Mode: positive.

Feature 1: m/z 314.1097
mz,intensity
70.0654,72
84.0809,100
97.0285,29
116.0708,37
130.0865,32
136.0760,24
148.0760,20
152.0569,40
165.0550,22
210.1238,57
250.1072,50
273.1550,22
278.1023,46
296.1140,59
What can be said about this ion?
Mass differences fit C6H10O5 to 152.0569. Low-mass fragments fit 136.0760 C8H10NO+, 130.0865 C6H12NO2+, 116.0708 C5H10NO2+, 97.0285 C5H5O2+, 84.0809 C5H10N+, 70.0654 C4H8N+. Commonly read as 136.0760 (tyrosine immonium), 84.0809 (lysine or pipecolate immonium), 70.0654 (proline immonium), though other structures fit. tR 19 s.

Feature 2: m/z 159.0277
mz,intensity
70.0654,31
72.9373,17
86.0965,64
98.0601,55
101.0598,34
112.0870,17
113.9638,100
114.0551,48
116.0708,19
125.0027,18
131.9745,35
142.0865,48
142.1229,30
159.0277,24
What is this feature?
Tentative composition C5H4N4NaO+. This ion alone may not settle the call. Some main peaks are unassigned, so the spectrum may be mixed. tR 20 s.

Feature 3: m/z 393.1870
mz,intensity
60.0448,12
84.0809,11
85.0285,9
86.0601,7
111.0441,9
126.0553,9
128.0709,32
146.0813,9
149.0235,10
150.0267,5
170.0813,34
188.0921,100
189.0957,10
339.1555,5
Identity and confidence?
Ion C16H29N2O9+, likely [M+H]+ of C16H28N2O9; structure open. Class: Organooxygen compounds. (p = 0.79). tR 23 s.
Possible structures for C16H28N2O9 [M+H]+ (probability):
  CC(=O)NC1C(O)C(C)OC(OC2C(O)C(C)OC(O)C2NC(C)=O)C1O (in silico) 0.11
  alpha-FucpNAc-(1->3)-FucpNAc, CC(=O)NC1C(OC2C(O)C(C)OC(O)C2NC(C)=O)OC(C)C(O)C1O 0.03
  not listed 0.86
Peak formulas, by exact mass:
  60.0448 C2H6NO+
  84.0809 C5H10N+
  85.0285 C4H5O2+
  86.0601 C4H8NO+
  111.0441 C6H7O2+
  126.0553 C6H8NO2+
  128.0709 C6H10NO2+
  146.0813 C6H12NO3+
  149.0235 C8H5O3+
  170.0813 C8H12NO3+
  188.0921 C8H14NO4+
  339.1555 C16H23N2O6+ loss of 3 H2O

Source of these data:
Sample origin: Mus musculus
Mass spectrometer: Q Exactive
Preparation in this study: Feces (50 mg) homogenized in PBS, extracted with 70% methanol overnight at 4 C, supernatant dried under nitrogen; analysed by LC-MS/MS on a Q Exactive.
Material: feces
Title: Mono-Colonized GF Reporter Mice
Repository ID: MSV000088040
